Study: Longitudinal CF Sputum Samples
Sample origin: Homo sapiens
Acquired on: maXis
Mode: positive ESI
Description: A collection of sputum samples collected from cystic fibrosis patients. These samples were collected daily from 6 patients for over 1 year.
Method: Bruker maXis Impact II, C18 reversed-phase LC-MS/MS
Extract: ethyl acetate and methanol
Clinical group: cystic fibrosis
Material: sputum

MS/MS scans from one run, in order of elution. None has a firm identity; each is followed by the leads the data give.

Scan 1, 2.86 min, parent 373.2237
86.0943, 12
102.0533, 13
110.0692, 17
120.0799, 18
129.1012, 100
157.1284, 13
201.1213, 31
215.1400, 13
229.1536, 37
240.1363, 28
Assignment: Fragments with one fitting formula: 129.1012 C6H13N2O+, 120.0799 C8H10N+. Possible markers: 120.0799 (phenylalanine immonium). Formula: undetermined. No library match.

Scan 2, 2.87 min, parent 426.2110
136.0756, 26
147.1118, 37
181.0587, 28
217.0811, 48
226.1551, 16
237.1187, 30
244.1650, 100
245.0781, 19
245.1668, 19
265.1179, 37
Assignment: Tentative composition C22H28N5O4+. This scan alone may not settle the call.

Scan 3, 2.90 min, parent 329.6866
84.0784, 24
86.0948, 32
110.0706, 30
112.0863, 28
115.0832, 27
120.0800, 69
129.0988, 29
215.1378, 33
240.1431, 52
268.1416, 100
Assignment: Fragments with one fitting formula: 120.0800 C8H10N+, 112.0863 C5H10N3+, 110.0706 C5H8N3+. Possible markers: 120.0800 (phenylalanine immonium), 110.0706 (histidine immonium). Formula: undetermined. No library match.

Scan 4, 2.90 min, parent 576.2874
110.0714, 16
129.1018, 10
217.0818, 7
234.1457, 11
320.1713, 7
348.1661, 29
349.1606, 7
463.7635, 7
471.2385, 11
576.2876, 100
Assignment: Fragments with one fitting formula: 129.1018 C6H13N2O+. Formula: undetermined. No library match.

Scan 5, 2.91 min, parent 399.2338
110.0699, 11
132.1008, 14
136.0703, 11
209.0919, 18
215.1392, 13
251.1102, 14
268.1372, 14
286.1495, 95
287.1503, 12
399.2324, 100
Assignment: Likely formula C17H30N6O5 ([M+H]+, ion C17H31N6O5+). This scan alone may not settle the call.
Peak assignments: 110.0699 C5H8N3+; 132.1008 C6H14NO2+; 136.0703 C3H10N3O3+; 286.1495 C11H20N5O4+; 399.2324 C17H31N6O5+ precursor

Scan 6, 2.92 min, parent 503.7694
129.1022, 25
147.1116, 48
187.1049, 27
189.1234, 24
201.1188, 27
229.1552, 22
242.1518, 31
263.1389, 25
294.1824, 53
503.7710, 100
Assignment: Fragments with one fitting formula: 147.1116 C6H15N2O2+. Formula: undetermined. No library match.

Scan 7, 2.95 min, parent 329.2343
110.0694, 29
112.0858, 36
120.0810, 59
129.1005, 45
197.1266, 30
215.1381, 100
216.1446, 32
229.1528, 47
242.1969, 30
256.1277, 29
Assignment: Fragments with one fitting formula: 112.0858 C5H10N3+. Formula: undetermined. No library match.

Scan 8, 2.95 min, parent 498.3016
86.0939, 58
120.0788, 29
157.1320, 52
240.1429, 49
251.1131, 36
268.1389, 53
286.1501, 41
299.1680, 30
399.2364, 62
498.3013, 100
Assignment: Likely formula C22H39N7O6 ([M+H]+, ion C22H40N7O6+). This scan alone may not settle the call.
Possible structures for C22H39N7O6 [M+H]+ (probability): 0.10 CC(C)CC(NC(=O)C(CCCNC(=N)N)NC(=O)C1CCC(=O)N1)C(=O)NC(C(=O)O)C(C)C (in silico); 0.04 CCC(C)C(NC(=O)C(CCCNC(=N)N)NC(=O)C1CCC(=O)N1)C(=O)NC(C(=O)O)C(C)C (in silico); 0.86 other
Peak assignments: 157.1320 C8H17N2O+; 268.1389 C11H18N5O3+; 299.1680 C11H21N7O3+•; 399.2364 C20H29N7O2+•; 498.3013 C22H40N7O6+ precursor

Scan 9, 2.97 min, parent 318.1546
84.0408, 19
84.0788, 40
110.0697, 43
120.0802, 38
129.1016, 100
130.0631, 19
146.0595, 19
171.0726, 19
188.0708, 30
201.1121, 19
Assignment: Tentative composition C14H24NO7+. The call may need more than this one scan.

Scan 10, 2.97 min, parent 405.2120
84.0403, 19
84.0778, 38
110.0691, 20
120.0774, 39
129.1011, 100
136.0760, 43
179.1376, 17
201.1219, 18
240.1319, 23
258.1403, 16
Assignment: Tentative composition C20H29N4O5+.
Peak assignments: 129.1011 C6H13N2O+; 179.1376 C7H19N2O3+; 201.1219 C9H17N2O3+; 240.1319 C11H18N3O3+

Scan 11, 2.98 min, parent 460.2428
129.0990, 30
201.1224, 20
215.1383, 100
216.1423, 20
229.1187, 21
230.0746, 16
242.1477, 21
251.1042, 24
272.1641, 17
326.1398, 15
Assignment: Formula: undetermined. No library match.

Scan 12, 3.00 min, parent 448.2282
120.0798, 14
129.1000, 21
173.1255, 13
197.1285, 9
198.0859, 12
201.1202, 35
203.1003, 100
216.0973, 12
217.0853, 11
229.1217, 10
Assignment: Fragments with one fitting formula: 120.0798 C8H10N+. Formula: undetermined. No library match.

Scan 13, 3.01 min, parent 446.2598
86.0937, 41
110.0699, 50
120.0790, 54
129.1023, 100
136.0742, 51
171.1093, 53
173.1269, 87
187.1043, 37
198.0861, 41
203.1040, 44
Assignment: Fragments with one fitting formula: 110.0699 C5H8N3+. Possible markers: 110.0699 (histidine immonium). Formula: undetermined. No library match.

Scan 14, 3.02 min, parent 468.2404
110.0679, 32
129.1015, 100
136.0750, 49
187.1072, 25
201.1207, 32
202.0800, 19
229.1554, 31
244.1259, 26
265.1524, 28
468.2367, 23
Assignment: Fragments with one fitting formula: 136.0750 C8H10NO+, 129.1015 C6H13N2O+. Possible markers: 136.0750 (tyrosine immonium). Formula: undetermined. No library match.

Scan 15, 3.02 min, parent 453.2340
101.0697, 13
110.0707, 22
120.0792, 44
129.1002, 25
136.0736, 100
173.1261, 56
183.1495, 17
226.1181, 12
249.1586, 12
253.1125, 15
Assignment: Tentative composition C21H33N4O7+.
Possible structures for C21H32N4O7 [M+H]+ (probability): 0.25 CC(C)CC(NC(=O)C(N)CO)C(=O)NC(Cc1ccc(O)cc1)C(=O)NC(C)C(=O)O; 0.75 other
Peak assignments: 101.0697 C4H9N2O+; 110.0707 C5H8N3+; 120.0792 C8H10N+; 136.0736 C6H8N4+•; 226.1181 C12H18O4+•; 249.1586 C14H21N2O2+; 253.1125 C7H17N4O6+
